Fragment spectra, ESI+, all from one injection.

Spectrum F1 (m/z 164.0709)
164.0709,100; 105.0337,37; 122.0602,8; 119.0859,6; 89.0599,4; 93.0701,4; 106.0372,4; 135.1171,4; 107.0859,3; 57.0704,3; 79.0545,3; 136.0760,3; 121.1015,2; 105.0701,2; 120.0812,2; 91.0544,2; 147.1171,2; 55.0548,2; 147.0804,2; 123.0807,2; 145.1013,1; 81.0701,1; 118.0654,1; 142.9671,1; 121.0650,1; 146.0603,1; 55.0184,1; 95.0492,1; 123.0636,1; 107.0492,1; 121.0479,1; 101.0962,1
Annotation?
Ion C9H10NO2+, likely [M+H]+ of C9H9NO2; structure open. (p = 0.81). RT 2.5 min.
Fragment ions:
- 164.0709: C9H10NO2+ (precursor)
- 136.0760: C8H10NO+ (CO lost)
- 122.0602: C7H8NO+ (C2H2O lost)
- 120.0812: C8H10N+ (CO2 lost)
- 105.0701: C8H9+ (CHNO2 lost)
- 105.0337: C7H5O+ (C2H5NO lost)
- 93.0701: C7H9+ (C2HNO2 lost)
- 91.0544: C7H7+ (C2H3NO2 lost)
- 79.0545: C6H7+ (C3H3NO2 lost)
- 55.0548: C4H7+

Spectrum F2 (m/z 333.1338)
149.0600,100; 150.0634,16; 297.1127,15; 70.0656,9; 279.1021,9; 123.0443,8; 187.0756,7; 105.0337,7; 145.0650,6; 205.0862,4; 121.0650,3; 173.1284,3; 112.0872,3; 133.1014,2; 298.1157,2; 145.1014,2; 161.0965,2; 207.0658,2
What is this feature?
Best ion formula, uncertain: C18H21O6+. (p = 0.82). RT 2.5 min.
Fragment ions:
- 297.1127: C18H17O4+ (2 H2O lost)
- 279.1021: C18H15O3+ (3 H2O lost)
- 187.0756: C12H11O2+
- 149.0600: C9H9O2+
- 145.0650: C10H9O+
- 123.0443: C7H7O2+
- 105.0337: C7H5O+

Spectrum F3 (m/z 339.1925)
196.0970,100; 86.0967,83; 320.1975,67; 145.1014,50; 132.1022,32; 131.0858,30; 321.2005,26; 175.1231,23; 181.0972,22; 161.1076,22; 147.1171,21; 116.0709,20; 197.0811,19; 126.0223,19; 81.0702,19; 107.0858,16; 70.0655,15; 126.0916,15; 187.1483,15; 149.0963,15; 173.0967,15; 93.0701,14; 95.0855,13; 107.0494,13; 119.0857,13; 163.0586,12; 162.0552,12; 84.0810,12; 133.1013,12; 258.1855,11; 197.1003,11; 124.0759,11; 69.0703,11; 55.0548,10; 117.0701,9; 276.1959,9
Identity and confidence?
Fragments with one fitting formula: 161.1076 C10H13N2+, 149.0963 C10H13O+, 147.1171 C11H15+, 145.1014 C11H13+, 133.1013 C10H13+, 132.1022 C6H14NO2+, 131.0858 C10H11+, 126.0916 C7H12NO+, 124.0759 C7H10NO+, 119.0857 C9H11+, 117.0701 C9H9+, 116.0709 C5H10NO2+, 107.0858 C8H11+, 107.0494 C7H7O+, 95.0855 C7H11+, 93.0701 C7H9+, 86.0967 C5H12N+, 84.0810 C5H10N+, 81.0702 C6H9+, 70.0655 C4H8N+, 69.0703 C5H9+, 55.0548 C4H7+. Commonly read as 86.0967 (leucine or isoleucine immonium), though other structures fit. RT 2.5 min.

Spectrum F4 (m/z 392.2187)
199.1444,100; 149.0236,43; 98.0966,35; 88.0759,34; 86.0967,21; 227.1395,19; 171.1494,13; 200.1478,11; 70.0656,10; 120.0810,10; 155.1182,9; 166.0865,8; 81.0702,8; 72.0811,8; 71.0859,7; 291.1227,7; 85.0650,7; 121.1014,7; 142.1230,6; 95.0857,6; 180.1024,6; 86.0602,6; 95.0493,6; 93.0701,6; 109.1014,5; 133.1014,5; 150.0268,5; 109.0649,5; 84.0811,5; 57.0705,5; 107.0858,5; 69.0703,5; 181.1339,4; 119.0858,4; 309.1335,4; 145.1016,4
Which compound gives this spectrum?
Best ion formula, uncertain: C20H30N3O5+. (p = 0.56). RT 2.5 min.
Fragment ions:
- 291.1227: C16H19O5+
- 227.1395: C11H19N2O3+
- 199.1444: C10H19N2O2+
- 181.1339: C10H17N2O+
- 180.1024: C10H14NO2+
- 171.1494: C9H19N2O+
- 166.0865: C9H12NO2+
- 155.1182: C8H15N2O+
- 149.0236: C8H5O3+
- 142.1230: C8H16NO+
- 133.1014: C10H13+
- 120.0810: C8H10N+
- 109.1014: C8H13+
- 109.0649: C7H9O+
- 107.0858: C8H11+
- 98.0966: C6H12N+
- 95.0857: C7H11+
- 95.0493: C6H7O+
- 93.0701: C7H9+
- 88.0759: C4H10NO+
- 86.0967: C5H12N+
- 86.0602: C4H8NO+
- 85.0650: C5H9O+
- 84.0811: C5H10N+
- 81.0702: C6H9+
- 72.0811: C4H10N+
- 71.0859: C5H11+
- 70.0656: C4H8N+
- 69.0703: C5H9+
- 57.0705: C4H9+

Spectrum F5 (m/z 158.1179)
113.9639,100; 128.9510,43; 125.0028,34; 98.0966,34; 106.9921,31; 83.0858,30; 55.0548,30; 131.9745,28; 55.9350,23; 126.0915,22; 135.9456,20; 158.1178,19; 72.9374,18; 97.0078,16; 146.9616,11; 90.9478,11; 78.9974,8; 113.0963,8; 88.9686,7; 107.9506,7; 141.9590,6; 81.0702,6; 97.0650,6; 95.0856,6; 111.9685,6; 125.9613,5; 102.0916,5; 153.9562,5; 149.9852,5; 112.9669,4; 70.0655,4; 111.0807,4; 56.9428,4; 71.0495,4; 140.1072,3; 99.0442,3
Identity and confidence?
Best ion formula, uncertain: C8H16NO2+. Some main peaks are unassigned, so the spectrum may be mixed. RT 2.6 min.

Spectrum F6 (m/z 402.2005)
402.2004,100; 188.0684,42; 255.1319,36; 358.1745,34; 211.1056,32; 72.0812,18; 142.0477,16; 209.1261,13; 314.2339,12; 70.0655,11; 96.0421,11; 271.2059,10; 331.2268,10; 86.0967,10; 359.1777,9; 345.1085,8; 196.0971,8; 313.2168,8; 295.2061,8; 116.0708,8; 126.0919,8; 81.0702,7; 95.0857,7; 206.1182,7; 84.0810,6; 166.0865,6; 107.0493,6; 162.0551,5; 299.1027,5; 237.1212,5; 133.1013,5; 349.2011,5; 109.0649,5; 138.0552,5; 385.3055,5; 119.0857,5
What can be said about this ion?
[M+Na]+ of C19H29N3O5; a weak lead is Ile-Thr-Phe, CCC(C)C(N)C(=O)NC(C(=O)NC(Cc1ccccc1)C(=O)O)C(C)O or something close to it. (p = 0.51). RT 2.6 min.
Fragment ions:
- 402.2004: C19H29N3NaO5+ (precursor)
- 358.1745: C17H25N3NaO4+ (C2H4O lost)
- 349.2011: C18H27N3O4+•
- 255.1319: C10H20N2NaO4+
- 237.1212: C10H18N2NaO3+
- 211.1056: C8H16N2NaO3+
- 209.1261: C9H18N2NaO2+
- 206.1182: C12H16NO2+
- 196.0971: C10H14NO3+
- 188.0684: C9H11NNaO2+
- 166.0865: C9H12NO2+
- 162.0551: C9H8NO2+
- 142.0477: C4H9NNaO3+
- 138.0552: C7H8NO2+
- 133.1013: C10H13+
- 126.0919: C7H12NO+
- 119.0857: C9H11+
- 116.0708: C5H10NO2+
- 109.0649: C7H9O+
- 107.0493: C7H7O+
- 96.0421: C3H7NNaO+
- 95.0857: C7H11+
- 86.0967: C5H12N+
- 84.0810: C5H10N+
- 81.0702: C6H9+
- 72.0812: C4H10N+
- 70.0655: C4H8N+

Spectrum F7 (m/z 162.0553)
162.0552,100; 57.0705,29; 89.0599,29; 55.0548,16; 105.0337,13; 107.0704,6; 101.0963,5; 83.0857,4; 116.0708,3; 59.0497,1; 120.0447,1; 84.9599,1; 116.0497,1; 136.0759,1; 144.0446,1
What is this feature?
Best ion formula, uncertain: C9H8NO2+. RT 2.6 min.

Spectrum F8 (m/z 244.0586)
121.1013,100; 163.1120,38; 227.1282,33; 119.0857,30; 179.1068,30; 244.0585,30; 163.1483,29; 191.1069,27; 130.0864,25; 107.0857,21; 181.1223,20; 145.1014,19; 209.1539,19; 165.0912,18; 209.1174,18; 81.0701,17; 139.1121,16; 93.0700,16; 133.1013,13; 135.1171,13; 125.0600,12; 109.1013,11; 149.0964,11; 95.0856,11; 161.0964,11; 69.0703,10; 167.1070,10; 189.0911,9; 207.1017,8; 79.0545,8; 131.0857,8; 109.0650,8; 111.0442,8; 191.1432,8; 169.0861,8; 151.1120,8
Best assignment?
Composition C11H11NNaO4+; not identified further. This ion alone may not settle the call. Some main peaks are unassigned, so the spectrum may be mixed. RT 2.6 min.

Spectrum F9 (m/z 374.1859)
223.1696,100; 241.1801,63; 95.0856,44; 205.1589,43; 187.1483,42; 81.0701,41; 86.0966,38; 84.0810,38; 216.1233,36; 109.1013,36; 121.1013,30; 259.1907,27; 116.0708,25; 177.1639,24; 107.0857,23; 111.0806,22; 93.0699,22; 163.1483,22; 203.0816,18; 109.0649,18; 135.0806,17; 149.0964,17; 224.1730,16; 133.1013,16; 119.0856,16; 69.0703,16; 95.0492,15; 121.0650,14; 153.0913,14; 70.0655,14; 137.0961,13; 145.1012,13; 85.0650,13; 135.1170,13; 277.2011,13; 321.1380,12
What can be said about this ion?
Fragments with one fitting formula: 163.1483 C12H19+, 153.0913 C9H13O2+, 149.0964 C10H13O+, 145.1012 C11H13+, 137.0961 C9H13O+, 135.1170 C10H15+, 135.0806 C9H11O+, 133.1013 C10H13+, 121.0650 C8H9O+, 119.0856 C9H11+, 116.0708 C5H10NO2+, 111.0806 C7H11O+, 109.1013 C8H13+, 109.0649 C7H9O+, 107.0857 C8H11+, 95.0856 C7H11+, 95.0492 C6H7O+, 93.0699 C7H9+, 86.0966 C5H12N+, 85.0650 C5H9O+, 84.0810 C5H10N+, 81.0701 C6H9+, 70.0655 C4H8N+, 69.0703 C5H9+. Commonly read as 86.0966 (leucine or isoleucine immonium), 84.0810 (lysine or pipecolate immonium), though other structures fit. RT 2.6 min.

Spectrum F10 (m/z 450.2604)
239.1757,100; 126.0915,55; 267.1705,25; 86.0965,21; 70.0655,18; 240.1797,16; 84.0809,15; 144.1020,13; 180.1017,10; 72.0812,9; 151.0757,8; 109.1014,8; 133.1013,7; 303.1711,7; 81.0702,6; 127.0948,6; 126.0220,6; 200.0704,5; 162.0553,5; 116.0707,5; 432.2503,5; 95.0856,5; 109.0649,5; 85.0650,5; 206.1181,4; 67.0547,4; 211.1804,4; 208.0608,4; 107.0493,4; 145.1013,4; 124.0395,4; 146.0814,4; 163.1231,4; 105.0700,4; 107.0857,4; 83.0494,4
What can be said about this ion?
Best ion formula, uncertain: C23H36N3O6+. (p = 0.70). RT 2.6 min.
Fragment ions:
- 432.2503: C23H34N3O5+ (H2O lost)
- 303.1711: C17H23N2O3+
- 267.1705: C14H23N2O3+
- 239.1757: C13H23N2O2+
- 211.1804: C12H23N2O+
- 208.0608: C10H10NO4+
- 206.1181: C12H16NO2+
- 200.0704: C12H10NO2+
- 180.1017: C10H14NO2+
- 162.0553: C9H8NO2+
- 151.0757: C9H11O2+
- 146.0814: C6H12NO3+
- 145.1013: C11H13+
- 144.1020: C7H14NO2+
- 133.1013: C10H13+
- 126.0915: C7H12NO+
- 124.0395: C6H6NO2+
- 116.0707: C5H10NO2+
- 109.1014: C8H13+
- 109.0649: C7H9O+
- 107.0493: C7H7O+
- 95.0856: C7H11+
- 86.0965: C5H12N+
- 85.0650: C5H9O+
- 84.0809: C5H10N+
- 81.0702: C6H9+
- 72.0812: C4H10N+
- 70.0655: C4H8N+
- 67.0547: C5H7+

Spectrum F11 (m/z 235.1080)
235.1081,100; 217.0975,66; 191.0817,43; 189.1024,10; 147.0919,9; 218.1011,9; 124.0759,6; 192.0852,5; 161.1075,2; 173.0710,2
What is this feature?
Tentatively 4-(2-hydroxyethyl)-6,7-dimethyl-1H-quinoxaline-2,3-dione, Cc1cc2[nH]c(=O)c(=O)n(CCO)c2cc1C (C12H14N2O3, [M+H]+). (p = 0.56). RT 2.6 min.
Fragment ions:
- 235.1081: C12H15N2O3+ (precursor)
- 217.0975: C12H13N2O2+ (H2O lost)
- 191.0817: C10H11N2O2+ (C2H4O lost)
- 189.1024: C11H13N2O+ (CH2O2 lost)
- 147.0919: C9H11N2+ (C3H4O3 lost)
- 124.0759: C7H10NO+
Structure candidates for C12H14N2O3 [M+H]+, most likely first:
- 4-(2-hydroxyethyl)-6,7-dimethyl-1H-quinoxaline-2,3-dione, Cc1cc2[nH]c(=O)c(=O)n(CCO)c2cc1C 0.56
- not listed 0.44

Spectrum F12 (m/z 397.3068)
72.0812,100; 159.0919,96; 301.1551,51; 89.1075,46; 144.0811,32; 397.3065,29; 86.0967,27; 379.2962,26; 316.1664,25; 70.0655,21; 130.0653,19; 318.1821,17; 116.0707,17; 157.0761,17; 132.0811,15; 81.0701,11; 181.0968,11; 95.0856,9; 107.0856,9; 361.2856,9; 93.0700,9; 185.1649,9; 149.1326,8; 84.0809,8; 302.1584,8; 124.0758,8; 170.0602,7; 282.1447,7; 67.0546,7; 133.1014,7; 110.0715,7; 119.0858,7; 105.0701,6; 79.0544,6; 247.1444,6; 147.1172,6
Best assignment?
Ion C22H41N2O4+, likely [M+H]+ of C22H40N2O4; structure open. (p = 0.75). RT 2.6 min.
Fragment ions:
- 397.3065: C22H41N2O4+ (precursor)
- 379.2962: C22H39N2O3+ (H2O lost)
- 361.2856: C22H37N2O2+ (2 H2O lost)
- 185.1649: C10H21N2O+
- 181.0968: C9H13N2O2+
- 170.0602: C11H8NO+
- 159.0919: C10H11N2+
- 157.0761: C10H9N2+
- 149.1326: C11H17+
- 147.1172: C11H15+
- 144.0811: C10H10N+
- 133.1014: C10H13+
- 132.0811: C9H10N+
- 130.0653: C9H8N+
- 124.0758: C7H10NO+
- 119.0858: C9H11+
- 116.0707: C5H10NO2+
- 107.0856: C8H11+
- 105.0701: C8H9+
- 95.0856: C7H11+
- 93.0700: C7H9+
- 89.1075: C4H13N2+
- 86.0967: C5H12N+
- 84.0809: C5H10N+
- 81.0701: C6H9+
- 79.0544: C6H7+
- 72.0812: C4H10N+
- 70.0655: C4H8N+
- 67.0546: C5H7+

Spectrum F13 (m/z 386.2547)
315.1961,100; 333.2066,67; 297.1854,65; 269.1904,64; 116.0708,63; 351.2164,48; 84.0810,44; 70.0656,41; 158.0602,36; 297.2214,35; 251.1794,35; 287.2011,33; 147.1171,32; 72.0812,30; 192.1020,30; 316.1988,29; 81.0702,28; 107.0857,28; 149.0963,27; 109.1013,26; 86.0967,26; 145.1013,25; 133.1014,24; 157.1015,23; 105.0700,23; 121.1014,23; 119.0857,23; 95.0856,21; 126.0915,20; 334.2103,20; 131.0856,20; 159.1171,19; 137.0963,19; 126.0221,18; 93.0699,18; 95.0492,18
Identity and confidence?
Best ion formula, uncertain: C20H36NO6+. (p = 0.60). RT 2.6 min.
Fragment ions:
- 351.2164: C20H31O5+ (H2O + NH3 lost)
- 333.2066: C20H29O4+ (2 H2O + NH3 lost)
- 315.1961: C20H27O3+ (H9NO3 lost)
- 297.1854: C20H25O2+ (H11NO4 lost)
- 287.2011: C19H27O2+ (CH9NO4 lost)
- 269.1904: C19H25O+
- 251.1794: C19H23+
- 192.1020: C11H14NO2+
- 159.1171: C12H15+
- 158.0602: C10H8NO+
- 157.1015: C12H13+
- 149.0963: C10H13O+
- 147.1171: C11H15+
- 145.1013: C11H13+
- 137.0963: C9H13O+
- 133.1014: C10H13+
- 131.0856: C10H11+
- 119.0857: C9H11+
- 109.1013: C8H13+
- 107.0857: C8H11+
- 105.0700: C8H9+
- 95.0856: C7H11+
- 95.0492: C6H7O+
- 93.0699: C7H9+
- 81.0702: C6H9+

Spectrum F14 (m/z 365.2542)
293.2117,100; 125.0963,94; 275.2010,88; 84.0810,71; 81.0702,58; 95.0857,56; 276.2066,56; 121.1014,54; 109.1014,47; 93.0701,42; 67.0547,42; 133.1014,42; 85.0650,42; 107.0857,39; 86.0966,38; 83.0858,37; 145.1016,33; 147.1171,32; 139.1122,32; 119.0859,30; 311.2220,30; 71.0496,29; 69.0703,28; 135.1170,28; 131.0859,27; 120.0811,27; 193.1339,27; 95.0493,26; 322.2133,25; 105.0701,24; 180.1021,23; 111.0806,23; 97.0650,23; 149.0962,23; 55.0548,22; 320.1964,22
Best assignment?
Mass differences fit C2H7N to 320.1964, 3 H2O to 311.2220. Fragments with one fitting formula: 149.0962 C10H13O+, 147.1171 C11H15+, 145.1016 C11H13+, 139.1122 C9H15O+, 135.1170 C10H15+, 133.1014 C10H13+, 131.0859 C10H11+, 125.0963 C8H13O+, 120.0811 C8H10N+, 119.0859 C9H11+, 111.0806 C7H11O+, 109.1014 C8H13+, 107.0857 C8H11+, 105.0701 C8H9+, 97.0650 C6H9O+, 95.0857 C7H11+, 95.0493 C6H7O+, 93.0701 C7H9+, 86.0966 C5H12N+, 85.0650 C5H9O+, 84.0810 C5H10N+, 83.0858 C6H11+, 81.0702 C6H9+, 71.0496 C4H7O+, 69.0703 C5H9+, 67.0547 C5H7+, 55.0548 C4H7+. Commonly read as 120.0811 (phenylalanine immonium), 86.0966 (leucine or isoleucine immonium), 84.0810 (lysine or pipecolate immonium), though other structures fit. RT 2.7 min.

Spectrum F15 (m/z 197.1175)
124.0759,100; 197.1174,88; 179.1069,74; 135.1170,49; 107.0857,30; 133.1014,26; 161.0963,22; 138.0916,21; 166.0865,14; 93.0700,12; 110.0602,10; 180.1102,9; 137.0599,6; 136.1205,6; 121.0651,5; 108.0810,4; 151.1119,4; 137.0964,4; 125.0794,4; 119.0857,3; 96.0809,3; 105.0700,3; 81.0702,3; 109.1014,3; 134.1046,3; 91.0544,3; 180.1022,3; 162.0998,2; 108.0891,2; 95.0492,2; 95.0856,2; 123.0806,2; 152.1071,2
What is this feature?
Composition C11H17O3+; not identified further. (p = 1.00). RT 2.7 min.
Fragment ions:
- 197.1174: C11H17O3+ (precursor)
- 179.1069: C11H15O2+ (H2O lost)
- 161.0963: C11H13O+ (2 H2O lost)
- 137.0599: C8H9O2+ (C3H8O lost)
- 135.1170: C10H15+ (CH2O3 lost)
- 133.1014: C10H13+ (CH2O2 + H2O lost)
- 121.0651: C8H9O+ (C3H8O2 lost)
- 107.0857: C8H11+ (C3H6O3 lost)
- 93.0700: C7H9+

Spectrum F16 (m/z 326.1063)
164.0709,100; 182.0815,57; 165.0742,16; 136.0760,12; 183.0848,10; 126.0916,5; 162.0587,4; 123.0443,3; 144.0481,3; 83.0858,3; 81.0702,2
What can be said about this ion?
Fragments with one fitting formula: 136.0760 C8H10NO+. Tentative formulas, best first: C15H20NO5S+ (83% of fragment height). RT 2.7 min.

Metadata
Organism or sample type: Mus musculus
Mass spectrometer: Q Exactive
Run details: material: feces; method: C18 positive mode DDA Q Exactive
Dataset: Maternal Infant Mouse Antibiotics
Keywords: antibiotics, milk
